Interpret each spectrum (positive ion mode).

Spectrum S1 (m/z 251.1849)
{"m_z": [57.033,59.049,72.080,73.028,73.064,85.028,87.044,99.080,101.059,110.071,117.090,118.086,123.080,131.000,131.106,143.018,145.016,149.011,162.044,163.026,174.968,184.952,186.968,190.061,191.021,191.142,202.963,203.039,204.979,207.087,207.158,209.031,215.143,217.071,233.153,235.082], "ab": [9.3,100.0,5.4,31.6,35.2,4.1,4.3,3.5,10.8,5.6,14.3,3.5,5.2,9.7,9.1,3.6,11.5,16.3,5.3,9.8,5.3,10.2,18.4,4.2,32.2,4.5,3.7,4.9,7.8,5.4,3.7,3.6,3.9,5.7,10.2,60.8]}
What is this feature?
Ion formula probably C12H27O5+. This scan alone may not settle the call. Estimated probability 0.71. It comes off at 6.7 min.
Ranked candidates for C12H26O5 [M+H]+: Tetrapropylene glycol, CC(O)COC(C)COC(C)COC(C)CO: 0.13; CC(O)COC(C)COCC(C)OCC(C)O: 0.03; 3,6,9,12,15-Pentaoxaheptadecane, CCOCCOCCOCCOCCOCC: 0.03; something else: 0.81

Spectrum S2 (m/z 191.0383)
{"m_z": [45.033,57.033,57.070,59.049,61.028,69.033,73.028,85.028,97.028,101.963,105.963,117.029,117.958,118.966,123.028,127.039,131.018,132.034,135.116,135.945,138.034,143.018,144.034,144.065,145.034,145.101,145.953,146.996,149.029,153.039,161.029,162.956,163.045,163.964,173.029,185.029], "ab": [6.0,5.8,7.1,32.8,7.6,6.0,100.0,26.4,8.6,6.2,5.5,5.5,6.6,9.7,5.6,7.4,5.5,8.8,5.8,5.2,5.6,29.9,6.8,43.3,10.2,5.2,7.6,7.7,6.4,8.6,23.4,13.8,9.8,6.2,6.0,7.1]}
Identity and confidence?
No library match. No confident formula. Losses from the precursor: CH2O to 161.029, CH2O2 to 145.034. Small ions: 127.039 C6H7O3+, 97.028 C5H5O2+, 85.028 C4H5O2+, 73.028 C3H5O2+, 69.033 C4H5O+, 61.028 C2H5O2+, 59.049 C3H7O+, 57.070 C4H9+. It comes off at 6.7 min.

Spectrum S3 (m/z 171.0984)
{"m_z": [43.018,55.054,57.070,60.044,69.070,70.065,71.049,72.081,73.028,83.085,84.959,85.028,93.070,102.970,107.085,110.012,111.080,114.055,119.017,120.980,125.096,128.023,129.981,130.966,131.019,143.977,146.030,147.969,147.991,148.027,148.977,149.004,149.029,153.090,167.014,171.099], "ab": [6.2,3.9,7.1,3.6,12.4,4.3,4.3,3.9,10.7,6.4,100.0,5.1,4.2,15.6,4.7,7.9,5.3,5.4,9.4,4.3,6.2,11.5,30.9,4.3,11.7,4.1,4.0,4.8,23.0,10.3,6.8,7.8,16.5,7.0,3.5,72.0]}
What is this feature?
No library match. No confident formula. Small ions: 114.055 C5H8NO2+, 57.070 C4H9+. It comes off at 6.7 min.

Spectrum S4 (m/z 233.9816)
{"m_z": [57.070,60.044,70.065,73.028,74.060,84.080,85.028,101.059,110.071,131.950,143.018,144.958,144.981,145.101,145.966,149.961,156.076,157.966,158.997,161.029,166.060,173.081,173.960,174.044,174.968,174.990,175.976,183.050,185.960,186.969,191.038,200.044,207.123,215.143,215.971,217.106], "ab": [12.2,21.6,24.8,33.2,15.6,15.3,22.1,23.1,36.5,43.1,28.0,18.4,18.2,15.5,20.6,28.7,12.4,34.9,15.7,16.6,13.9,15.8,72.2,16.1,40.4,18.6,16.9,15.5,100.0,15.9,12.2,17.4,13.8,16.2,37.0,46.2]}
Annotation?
Likely iron adduct ion: FeC6H10O6+. Estimated probability 0.80. It comes off at 6.7 min.

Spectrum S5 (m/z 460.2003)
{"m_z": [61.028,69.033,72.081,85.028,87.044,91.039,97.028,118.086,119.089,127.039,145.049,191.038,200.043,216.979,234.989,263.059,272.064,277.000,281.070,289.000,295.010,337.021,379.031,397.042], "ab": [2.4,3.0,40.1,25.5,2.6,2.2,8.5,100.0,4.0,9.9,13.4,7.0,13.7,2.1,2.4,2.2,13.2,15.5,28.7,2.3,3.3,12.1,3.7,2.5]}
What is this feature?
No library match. No confident formula. Small ions: 145.049 C6H9O4+, 127.039 C6H7O3+, 118.086 C5H12NO2+, 97.028 C5H5O2+, 85.028 C4H5O2+, 72.081 C4H10N+. It comes off at 6.7 min.

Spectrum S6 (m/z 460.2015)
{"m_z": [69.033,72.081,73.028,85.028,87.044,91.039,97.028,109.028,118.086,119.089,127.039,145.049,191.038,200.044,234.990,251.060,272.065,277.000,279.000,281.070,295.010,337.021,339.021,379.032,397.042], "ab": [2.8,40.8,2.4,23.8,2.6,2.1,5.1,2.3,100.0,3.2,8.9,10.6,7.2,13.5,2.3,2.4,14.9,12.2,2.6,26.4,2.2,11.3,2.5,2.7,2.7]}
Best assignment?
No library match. No confident formula. Small ions: 145.049 C6H9O4+, 127.039 C6H7O3+, 118.086 C5H12NO2+, 97.028 C5H5O2+, 85.028 C4H5O2+, 72.081 C4H10N+. It comes off at 6.7 min.

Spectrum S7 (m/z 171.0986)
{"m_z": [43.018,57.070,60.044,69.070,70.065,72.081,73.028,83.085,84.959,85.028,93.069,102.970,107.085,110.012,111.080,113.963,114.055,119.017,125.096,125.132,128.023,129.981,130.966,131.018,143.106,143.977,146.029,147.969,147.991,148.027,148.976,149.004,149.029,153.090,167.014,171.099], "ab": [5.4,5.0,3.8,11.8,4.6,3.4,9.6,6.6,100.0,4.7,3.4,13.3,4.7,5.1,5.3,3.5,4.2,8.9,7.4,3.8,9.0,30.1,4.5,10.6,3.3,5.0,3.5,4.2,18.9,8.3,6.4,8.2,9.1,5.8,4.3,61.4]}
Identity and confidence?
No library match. No confident formula. Small ions: 57.070 C4H9+. It comes off at 6.7 min.

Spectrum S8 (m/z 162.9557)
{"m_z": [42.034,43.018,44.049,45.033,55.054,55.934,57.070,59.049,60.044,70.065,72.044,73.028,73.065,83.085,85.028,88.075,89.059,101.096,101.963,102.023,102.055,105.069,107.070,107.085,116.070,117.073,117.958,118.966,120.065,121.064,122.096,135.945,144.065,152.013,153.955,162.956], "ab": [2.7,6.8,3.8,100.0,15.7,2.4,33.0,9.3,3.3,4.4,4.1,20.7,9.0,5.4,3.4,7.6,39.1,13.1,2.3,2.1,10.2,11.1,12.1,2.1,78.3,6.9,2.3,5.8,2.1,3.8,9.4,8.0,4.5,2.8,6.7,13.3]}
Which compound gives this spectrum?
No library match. No confident formula. It comes off at 6.7 min.

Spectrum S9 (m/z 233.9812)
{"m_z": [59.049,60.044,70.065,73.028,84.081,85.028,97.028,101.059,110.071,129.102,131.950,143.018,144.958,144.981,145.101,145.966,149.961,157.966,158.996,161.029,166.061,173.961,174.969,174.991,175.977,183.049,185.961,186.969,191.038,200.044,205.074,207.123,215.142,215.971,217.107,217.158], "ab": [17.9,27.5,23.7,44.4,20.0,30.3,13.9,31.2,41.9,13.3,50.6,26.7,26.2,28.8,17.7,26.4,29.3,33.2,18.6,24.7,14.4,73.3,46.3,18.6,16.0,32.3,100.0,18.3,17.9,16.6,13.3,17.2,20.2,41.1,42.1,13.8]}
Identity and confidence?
Likely iron adduct ion: FeC6H10O6+. Estimated probability 0.80. It comes off at 6.7 min.

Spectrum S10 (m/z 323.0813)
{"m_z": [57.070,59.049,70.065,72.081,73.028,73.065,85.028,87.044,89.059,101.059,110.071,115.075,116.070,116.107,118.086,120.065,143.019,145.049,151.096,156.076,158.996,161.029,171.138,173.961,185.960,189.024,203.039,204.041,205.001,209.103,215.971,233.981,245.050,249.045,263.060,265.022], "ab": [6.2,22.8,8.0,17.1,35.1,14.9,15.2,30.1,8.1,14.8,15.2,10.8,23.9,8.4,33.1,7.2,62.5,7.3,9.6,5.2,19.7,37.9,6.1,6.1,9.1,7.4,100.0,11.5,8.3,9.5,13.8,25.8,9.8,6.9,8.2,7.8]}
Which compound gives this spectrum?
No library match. No confident formula. Losses from the precursor: C6H10O5 to 161.029, C6H12O6 to 143.019. Small ions: 118.086 C5H12NO2+, 116.070 C5H10NO2+, 110.071 C5H8N3+, 87.044 C4H7O2+, 85.028 C4H5O2+, 73.028 C3H5O2+, 72.081 C4H10N+, 59.049 C3H7O+. Commonly read as 110.071 (histidine immonium), though other structures fit. It comes off at 6.7 min.

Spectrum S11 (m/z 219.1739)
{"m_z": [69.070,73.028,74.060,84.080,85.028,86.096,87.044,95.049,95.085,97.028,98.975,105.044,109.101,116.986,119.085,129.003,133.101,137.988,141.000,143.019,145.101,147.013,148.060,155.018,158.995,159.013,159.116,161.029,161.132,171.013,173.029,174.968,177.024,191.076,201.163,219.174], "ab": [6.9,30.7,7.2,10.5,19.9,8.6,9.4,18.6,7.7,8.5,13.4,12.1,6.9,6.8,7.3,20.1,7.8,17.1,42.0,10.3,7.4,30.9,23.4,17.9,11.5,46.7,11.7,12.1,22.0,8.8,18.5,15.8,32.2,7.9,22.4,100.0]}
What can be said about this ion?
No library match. No confident formula. Losses from the precursor: H2O to 201.163. Small ions: 161.132 C12H17+, 159.116 C12H15+, 145.101 C11H13+, 133.101 C10H13+, 119.085 C9H11+, 109.101 C8H13+, 95.085 C7H11+, 95.049 C6H7O+. It comes off at 6.7 min.

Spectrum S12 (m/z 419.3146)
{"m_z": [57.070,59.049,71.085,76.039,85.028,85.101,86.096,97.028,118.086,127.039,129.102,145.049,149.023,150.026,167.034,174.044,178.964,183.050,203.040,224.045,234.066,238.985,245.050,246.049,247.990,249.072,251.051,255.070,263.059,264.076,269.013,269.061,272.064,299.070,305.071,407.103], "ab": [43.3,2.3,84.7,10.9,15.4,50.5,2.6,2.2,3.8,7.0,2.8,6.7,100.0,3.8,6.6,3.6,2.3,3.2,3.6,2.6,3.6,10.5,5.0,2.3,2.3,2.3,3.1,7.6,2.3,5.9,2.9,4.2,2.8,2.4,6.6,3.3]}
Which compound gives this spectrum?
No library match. No confident formula. Small ions: 145.049 C6H9O4+, 127.039 C6H7O3+, 85.101 C6H13+, 85.028 C4H5O2+, 76.039 C2H6NO2+, 71.085 C5H11+, 57.070 C4H9+. It comes off at 6.7 min.

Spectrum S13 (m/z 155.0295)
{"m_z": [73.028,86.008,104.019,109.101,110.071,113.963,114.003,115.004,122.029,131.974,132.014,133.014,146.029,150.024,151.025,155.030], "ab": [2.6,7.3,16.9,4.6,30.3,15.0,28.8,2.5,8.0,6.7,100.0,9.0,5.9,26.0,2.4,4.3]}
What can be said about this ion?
Likely magnesium adduct ion: MgC4H7N2O3+. Estimated probability 0.73. It comes off at 6.7 min.

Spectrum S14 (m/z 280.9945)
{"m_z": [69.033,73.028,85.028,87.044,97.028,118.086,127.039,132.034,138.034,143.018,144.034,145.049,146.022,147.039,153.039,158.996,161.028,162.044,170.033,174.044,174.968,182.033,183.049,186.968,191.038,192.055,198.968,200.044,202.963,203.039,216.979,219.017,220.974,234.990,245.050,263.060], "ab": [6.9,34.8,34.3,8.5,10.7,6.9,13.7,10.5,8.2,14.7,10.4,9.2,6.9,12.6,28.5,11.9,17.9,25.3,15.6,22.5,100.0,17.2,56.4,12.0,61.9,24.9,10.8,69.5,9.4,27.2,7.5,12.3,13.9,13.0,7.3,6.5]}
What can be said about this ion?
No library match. No confident formula. Losses from the precursor: CH2O2 to 234.990, C2H4O2 to 220.974. Small ions: 145.049 C6H9O4+, 127.039 C6H7O3+, 97.028 C5H5O2+, 87.044 C4H7O2+, 85.028 C4H5O2+, 73.028 C3H5O2+, 69.033 C4H5O+. It comes off at 6.7 min.

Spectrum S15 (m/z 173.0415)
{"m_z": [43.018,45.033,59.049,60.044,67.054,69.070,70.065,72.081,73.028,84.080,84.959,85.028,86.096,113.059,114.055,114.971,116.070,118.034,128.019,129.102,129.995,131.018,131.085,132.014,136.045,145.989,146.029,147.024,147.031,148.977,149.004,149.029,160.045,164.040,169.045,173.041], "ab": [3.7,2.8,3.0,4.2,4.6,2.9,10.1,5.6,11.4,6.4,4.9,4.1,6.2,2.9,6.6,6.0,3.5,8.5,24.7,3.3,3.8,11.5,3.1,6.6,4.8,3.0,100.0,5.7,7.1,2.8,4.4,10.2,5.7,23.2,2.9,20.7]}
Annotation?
Likely magnesium adduct ion: MgC4H9N2O4+. Estimated probability 0.68. It comes off at 6.7 min.

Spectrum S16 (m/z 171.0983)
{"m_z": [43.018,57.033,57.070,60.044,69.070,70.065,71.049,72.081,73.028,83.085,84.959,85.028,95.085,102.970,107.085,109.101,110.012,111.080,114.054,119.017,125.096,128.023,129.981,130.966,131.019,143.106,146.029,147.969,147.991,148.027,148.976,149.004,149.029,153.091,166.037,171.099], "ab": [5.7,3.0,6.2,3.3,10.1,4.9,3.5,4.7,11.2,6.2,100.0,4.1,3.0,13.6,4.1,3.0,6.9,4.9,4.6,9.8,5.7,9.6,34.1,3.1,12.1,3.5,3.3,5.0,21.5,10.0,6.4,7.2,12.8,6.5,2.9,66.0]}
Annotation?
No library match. No confident formula. Small ions: 57.070 C4H9+. It comes off at 6.7 min.

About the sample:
Organism: Archangium primigenium
Acquired on: Orbitrap Fusion
Method: Orbitrap Fusion
Title: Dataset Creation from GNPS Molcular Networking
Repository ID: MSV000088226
